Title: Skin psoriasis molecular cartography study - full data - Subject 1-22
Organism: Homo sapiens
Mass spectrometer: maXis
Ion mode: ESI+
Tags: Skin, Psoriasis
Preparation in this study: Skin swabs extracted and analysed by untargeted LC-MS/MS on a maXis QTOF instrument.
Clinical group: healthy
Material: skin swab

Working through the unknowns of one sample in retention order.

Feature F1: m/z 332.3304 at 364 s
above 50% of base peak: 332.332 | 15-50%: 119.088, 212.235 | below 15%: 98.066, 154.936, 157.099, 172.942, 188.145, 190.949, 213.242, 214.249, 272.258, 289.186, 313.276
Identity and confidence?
Best ion formula, uncertain: C23H42N+.

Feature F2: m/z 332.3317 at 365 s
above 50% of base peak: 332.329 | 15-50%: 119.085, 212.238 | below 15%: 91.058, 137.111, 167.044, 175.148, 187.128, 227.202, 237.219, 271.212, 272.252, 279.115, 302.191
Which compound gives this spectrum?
Tentatively Benzyl-dimethyl-tetradecylammonium, CCCCCCCCCCCCCC[N+](C)(C)Cc1ccccc1 or a related isomer (C23H42N, [M]+).

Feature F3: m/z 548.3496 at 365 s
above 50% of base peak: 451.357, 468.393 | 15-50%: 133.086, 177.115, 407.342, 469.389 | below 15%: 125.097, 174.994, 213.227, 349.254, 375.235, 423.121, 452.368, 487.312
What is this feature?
Best ion formula, uncertain: C24H54NO10S+. This scan alone may not settle the call.

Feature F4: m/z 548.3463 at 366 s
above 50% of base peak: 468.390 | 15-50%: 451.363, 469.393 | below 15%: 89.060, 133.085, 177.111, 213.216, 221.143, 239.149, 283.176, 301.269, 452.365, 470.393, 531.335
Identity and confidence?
Best ion formula, uncertain: C24H54NO10S+.

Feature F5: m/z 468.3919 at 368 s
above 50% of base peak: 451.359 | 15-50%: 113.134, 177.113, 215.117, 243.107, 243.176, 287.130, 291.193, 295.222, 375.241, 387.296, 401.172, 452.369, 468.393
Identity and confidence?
Best ion formula, uncertain: C24H54NO7+. This scan alone may not settle the call.

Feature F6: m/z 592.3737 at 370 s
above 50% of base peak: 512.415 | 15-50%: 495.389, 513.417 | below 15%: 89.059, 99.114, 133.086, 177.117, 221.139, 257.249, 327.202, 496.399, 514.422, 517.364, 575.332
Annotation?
Best ion formula, uncertain: C26H58NO11S+.

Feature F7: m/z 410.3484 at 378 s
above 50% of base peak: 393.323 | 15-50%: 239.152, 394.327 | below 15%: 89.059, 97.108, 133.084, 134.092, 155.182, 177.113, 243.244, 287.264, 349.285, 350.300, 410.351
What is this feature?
Mass differences fit NH3 to 393.323. Small ions: 89.059 C4H9O2+.

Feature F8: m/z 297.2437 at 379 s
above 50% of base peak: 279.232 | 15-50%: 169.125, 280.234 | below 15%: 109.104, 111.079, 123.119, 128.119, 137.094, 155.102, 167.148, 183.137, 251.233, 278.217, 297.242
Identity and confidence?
C18H33O3+; most likely C18H32O3 as [M+H]+. No structure assigned. (p = 0.90).
Fragment ions: 183.137 C11H19O2+ | 279.232 C18H31O2+ loss of H2O | 297.242 C18H33O3+ (precursor)

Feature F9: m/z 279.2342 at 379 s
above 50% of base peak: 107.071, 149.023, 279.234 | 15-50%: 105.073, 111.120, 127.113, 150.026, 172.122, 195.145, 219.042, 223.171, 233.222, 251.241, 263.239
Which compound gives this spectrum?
Mass differences fit CO to 251.241, C4H8 to 223.171. Small ions: 127.113 C8H15O+.

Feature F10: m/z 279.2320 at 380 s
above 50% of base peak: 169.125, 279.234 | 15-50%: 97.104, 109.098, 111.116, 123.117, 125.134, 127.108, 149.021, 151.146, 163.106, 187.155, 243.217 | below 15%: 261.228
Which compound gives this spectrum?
Small ions: 123.117 C9H15+, 111.116 C8H15+.

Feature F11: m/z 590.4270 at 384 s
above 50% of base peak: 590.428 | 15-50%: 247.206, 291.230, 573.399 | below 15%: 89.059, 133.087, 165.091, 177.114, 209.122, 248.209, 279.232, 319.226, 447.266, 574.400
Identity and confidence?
Best ion formula, uncertain: C31H60NO9+. Class: Phenol ethers. (p = 0.80).
Fragment ions: 165.091 C10H13O2+ | 247.206 C17H27O+ | 279.232 C18H31O2+ | 291.230 C19H31O2+ | 319.226 C20H31O3+ | 573.399 C31H57O9+ loss of NH3 | 590.428 C31H60NO9+ (precursor)

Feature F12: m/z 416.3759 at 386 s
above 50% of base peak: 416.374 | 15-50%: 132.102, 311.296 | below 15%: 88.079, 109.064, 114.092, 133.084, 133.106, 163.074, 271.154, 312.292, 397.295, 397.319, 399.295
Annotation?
C24H50NO4+; most likely C24H49NO4 as [M+H]+. No structure assigned. Class: Fatty Acyls. This scan alone may not settle the call. (p = 0.85).
Chance of each structure for C24H49NO4 [M+H]+: CCCCCCCCCCCCCCCCCC(=O)OCCN(CCO)CCO, p=28% | not listed, p=72%
Fragment ions: 109.064 C7H9O+ | 114.092 C6H12NO+ | 132.102 C6H14NO2+ | 311.296 C20H39O2+ | 312.292 C19H38NO2+ | 416.374 C24H50NO4+ (precursor)

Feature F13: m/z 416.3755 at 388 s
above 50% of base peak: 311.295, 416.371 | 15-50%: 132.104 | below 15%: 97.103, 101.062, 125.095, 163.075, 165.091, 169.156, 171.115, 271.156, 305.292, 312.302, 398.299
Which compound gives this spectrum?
Ion formula C24H50NO4+; adduct and structure open. Class: Fatty Acyls. This scan alone may not settle the call. (p = 0.92).
Fragment ions: 125.095 C8H13O+ | 165.091 C10H13O2+ | 311.295 C20H39O2+ | 416.371 C24H50NO4+ (precursor)

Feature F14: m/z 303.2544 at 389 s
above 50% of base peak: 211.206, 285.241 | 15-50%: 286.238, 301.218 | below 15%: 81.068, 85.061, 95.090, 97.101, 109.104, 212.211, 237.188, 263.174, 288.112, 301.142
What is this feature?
Probably MG 14:0, C17H34O4, as [M+H]+. This scan alone may not settle the call. (p = 0.85).
Fragment ions: 97.101 C7H13+ | 211.206 C14H27O+ loss of C3H8O3 | 285.241 C17H33O3+ loss of H2O

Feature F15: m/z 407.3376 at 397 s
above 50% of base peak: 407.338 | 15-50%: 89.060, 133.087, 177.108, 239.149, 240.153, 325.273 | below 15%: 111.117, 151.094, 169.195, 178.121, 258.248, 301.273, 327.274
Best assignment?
Tentatively Laureth-5, CCCCCCCCCCCCOCCOCCOCCOCCOCCO or a related isomer (C22H46O6, [M+H]+). Class: Organooxygen compounds. (p = 0.58).
Chance of each structure for C22H46O6 [M+H]+: Laureth-5, CCCCCCCCCCCCOCCOCCOCCOCCOCCO, p=58% | CCCCCCCCCC(C)COCCOCCOCCOCCOCCO, p=4% | CCCCCCCCC(C)CCOCCOCCOCCOCCOCCO, p=4% | not listed, p=34%
Fragment ions: 111.117 C8H15+ | 169.195 C12H25+ | 239.149 C10H23O6+ | 301.273 C18H37O3+ | 325.273 C20H37O3+ loss of C2H10O3 | 407.338 C22H47O6+ (precursor)

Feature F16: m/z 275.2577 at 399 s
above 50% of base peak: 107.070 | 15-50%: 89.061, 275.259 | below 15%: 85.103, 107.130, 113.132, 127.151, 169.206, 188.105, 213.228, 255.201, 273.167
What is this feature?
Tentatively 2-(2-dodecoxyethoxy)ethanol, CCCCCCCCCCCCOCCOCCO or a related isomer (C16H34O3, [M+H]+). Class: Organooxygen compounds. This scan alone may not settle the call. (p = 0.64).
Chance of each structure for C16H34O3 [M+H]+: 2-(2-dodecoxyethoxy)ethanol, CCCCCCCCCCCCOCCOCCO, p=64% | not listed, p=36%
Fragment ions: 107.070 C4H11O3+ | 113.132 C8H17+ | 275.259 C16H35O3+ (precursor)

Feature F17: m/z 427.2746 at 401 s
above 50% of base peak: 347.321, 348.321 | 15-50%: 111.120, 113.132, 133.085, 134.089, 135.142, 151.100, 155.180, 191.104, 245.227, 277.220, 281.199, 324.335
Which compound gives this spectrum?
Ion formula C20H43O7S+; adduct and structure open. This scan alone may not settle the call. Some main peaks are unassigned, so the spectrum may be mixed.

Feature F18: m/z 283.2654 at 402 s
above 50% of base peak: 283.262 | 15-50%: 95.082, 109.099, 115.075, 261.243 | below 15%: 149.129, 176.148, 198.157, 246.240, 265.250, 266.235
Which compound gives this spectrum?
Ion formula C18H35O2+; adduct and structure open. This scan alone may not settle the call.

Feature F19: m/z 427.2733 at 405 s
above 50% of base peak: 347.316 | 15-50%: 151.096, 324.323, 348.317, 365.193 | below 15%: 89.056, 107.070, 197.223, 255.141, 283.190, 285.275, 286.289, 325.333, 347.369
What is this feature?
[M+H]+ of C20H42O7S; probably 2-[2-(2-tetradecoxyethoxy)ethoxy]ethyl hydrogen sulfate, CCCCCCCCCCCCCCOCCOCCOCCOS(=O)(=O)O or a near isomer. (p = 0.71).
Chance of each structure for C20H42O7S [M+H]+: 2-[2-(2-tetradecoxyethoxy)ethoxy]ethyl hydrogen sulfate, CCCCCCCCCCCCCCOCCOCCOCCOS(=O)(=O)O, p=71% | not listed, p=29%
Fragment ions: 107.070 C4H11O3+ | 151.096 C6H15O4+ | 347.316 C20H43O4+ loss of SO3

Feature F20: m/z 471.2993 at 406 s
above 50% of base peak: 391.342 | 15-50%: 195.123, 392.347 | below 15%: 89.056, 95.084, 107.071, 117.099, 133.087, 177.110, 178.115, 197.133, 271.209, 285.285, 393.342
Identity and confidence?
Tentatively CCCCCCCCCCCCCCOCCOCCOCCOCCOS(=O)(=O)O or a related isomer (C22H46O8S, [M+H]+). Class: Organic sulfuric acids and derivatives. (p = 0.70).
Chance of each structure for C22H46O8S [M+H]+: CCCCCCCCCCCCCCOCCOCCOCCOCCOS(=O)(=O)O, p=70% | not listed, p=30%
Fragment ions: 95.084 C7H11+ | 195.123 C8H19O5+ | 391.342 C22H47O5+ loss of SO3

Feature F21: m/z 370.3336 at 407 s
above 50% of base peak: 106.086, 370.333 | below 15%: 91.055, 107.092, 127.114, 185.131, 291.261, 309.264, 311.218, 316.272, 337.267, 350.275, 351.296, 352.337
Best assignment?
Ion formula C22H44NO3+; adduct and structure open. This scan alone may not settle the call. (p = 0.97).
Fragment ions: 91.055 C7H7+ | 106.086 C4H12NO2+ | 185.131 C14H17+ | 370.333 C22H44NO3+ (precursor)

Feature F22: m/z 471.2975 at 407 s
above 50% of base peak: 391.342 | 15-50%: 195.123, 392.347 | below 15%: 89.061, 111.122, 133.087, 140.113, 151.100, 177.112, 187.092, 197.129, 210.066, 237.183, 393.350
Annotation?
Tentatively CCCCCCCCCCCCCCOCCOCCOCCOCCOS(=O)(=O)O or a related isomer (C22H46O8S, [M+H]+). Class: Organic sulfuric acids and derivatives. (p = 0.69).
Chance of each structure for C22H46O8S [M+H]+: CCCCCCCCCCCCCCOCCOCCOCCOCCOS(=O)(=O)O, p=69% | not listed, p=31%
Fragment ions: 133.087 C6H13O3+ | 177.112 C8H17O4+ | 195.123 C8H19O5+ | 391.342 C22H47O5+ loss of SO3

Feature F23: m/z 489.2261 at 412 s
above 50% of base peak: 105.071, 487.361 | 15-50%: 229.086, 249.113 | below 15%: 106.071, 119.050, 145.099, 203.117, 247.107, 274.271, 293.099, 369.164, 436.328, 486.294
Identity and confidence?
Best ion formula, uncertain: C30H33O6+. This ion alone may not settle the call.

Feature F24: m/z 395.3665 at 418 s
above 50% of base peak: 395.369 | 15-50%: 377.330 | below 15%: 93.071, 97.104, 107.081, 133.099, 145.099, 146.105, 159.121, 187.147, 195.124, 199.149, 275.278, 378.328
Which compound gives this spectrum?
Best ion formula, uncertain: C29H47+. This scan alone may not settle the call.

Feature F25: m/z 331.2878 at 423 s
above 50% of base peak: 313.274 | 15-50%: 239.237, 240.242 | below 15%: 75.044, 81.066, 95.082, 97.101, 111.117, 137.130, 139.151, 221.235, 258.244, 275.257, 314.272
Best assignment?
Small ions: 111.117 C8H15+, 97.101 C7H13+, 75.044 C3H7O2+.

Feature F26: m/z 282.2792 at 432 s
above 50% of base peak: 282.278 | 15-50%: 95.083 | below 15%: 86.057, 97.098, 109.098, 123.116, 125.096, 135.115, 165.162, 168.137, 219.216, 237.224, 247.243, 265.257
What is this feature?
C18H36NO+; most likely C18H35NO as [M+H]+. No structure assigned.

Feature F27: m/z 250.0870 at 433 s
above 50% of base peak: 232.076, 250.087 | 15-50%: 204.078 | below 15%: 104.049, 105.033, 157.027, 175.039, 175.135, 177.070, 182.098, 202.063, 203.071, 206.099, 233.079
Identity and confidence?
C16H12NO2+; most likely C16H11NO2 as [M+H]+. No structure assigned. This scan alone may not settle the call. (p = 0.88).
Chance of each structure for C16H11NO2 [M+H]+: 2-Cyano-3,3-diphenylacrylic acid, N#CC(C(=O)O)=C(c1ccccc1)c1ccccc1, p=6% | 6-hydroxy-11H-indeno[1,2-c]isoquinolin-5-one, O=c1c2ccccc2c2c(n1O)-c1ccccc1C2, p=3% | 1-nitroso-3-phenylnaphthalen-2-ol, O=Nc1c(O)c(-c2ccccc2)cc2ccccc12, p=3% | not listed, p=88%
Fragment ions: 105.033 C7H5O+ | 177.070 C14H9+ loss of C2H3NO2 | 232.076 C16H10NO+ loss of H2O | 250.087 C16H12NO2+ (precursor)

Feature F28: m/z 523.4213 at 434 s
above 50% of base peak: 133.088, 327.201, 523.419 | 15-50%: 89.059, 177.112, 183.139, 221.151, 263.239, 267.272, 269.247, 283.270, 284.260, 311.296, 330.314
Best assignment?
Best ion formula, uncertain: C28H59O8+. Some main peaks are unassigned, so the spectrum may be mixed.

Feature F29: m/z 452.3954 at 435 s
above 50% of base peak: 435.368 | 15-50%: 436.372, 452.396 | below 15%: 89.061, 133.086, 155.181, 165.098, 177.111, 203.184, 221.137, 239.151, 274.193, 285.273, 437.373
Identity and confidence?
Tentatively CCCCCCCCCCCCCCOCCOCCOCCOCCOCCO or a related isomer (C24H50O6, [M+NH4]+). Class: Organooxygen compounds. (p = 0.51).
Chance of each structure for C24H50O6 [M+NH4]+: CCCCCCCCCCCCCCOCCOCCOCCOCCOCCO, p=51% | not listed, p=49%
Fragment ions: 435.368 C24H51O6+ loss of NH3 | 452.396 C24H54NO6+ (precursor)
